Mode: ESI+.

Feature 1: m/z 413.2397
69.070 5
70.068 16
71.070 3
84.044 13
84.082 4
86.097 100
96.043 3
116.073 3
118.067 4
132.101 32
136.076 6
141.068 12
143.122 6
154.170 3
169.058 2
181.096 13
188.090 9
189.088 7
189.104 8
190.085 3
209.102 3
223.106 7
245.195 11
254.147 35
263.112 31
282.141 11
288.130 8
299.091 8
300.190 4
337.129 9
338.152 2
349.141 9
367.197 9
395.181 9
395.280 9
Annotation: Tentative composition C19H33N4O6+. RT 13.0 min.
Peaks:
  367.197 C17H27N4O5+
  189.104 C11H13N2O+
  189.088 C7H13N2O4+
  181.096 C9H13N2O2+
  136.076 C8H10NO+
  132.101 C6H14NO2+
  86.097 C5H12N+
  84.044 C4H6NO+
  69.070 C5H9+

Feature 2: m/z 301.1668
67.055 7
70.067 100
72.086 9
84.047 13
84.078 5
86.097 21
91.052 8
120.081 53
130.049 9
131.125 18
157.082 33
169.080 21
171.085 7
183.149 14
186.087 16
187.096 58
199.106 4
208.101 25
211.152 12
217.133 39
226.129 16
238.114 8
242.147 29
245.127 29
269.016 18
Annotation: By mass alone: 120.081 C8H10N+, 86.097 C5H12N+, 67.055 C5H7+. Commonly read as 120.081 (phenylalanine immonium), 86.097 (leucine or isoleucine immonium), though other structures fit. RT 13.0 min.

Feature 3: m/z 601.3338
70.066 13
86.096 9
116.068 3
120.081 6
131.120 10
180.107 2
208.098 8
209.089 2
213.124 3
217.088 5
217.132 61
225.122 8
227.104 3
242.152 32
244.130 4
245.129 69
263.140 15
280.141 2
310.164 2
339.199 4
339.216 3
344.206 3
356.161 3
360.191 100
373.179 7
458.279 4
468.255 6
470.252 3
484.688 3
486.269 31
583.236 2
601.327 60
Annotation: By mass alone: 120.081 C8H10N+, 86.096 C5H12N+, 70.066 C4H8N+. RT 13.0 min.

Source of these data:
Source given for the study: vinegar
Acquired on: Agilent 5977B,  TripleTOF5600
Sample metadata: material: commercial vinegar
Study: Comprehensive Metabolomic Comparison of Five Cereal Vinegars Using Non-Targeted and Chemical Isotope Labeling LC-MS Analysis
Tags: GC-MS, LC-MS
MassIVE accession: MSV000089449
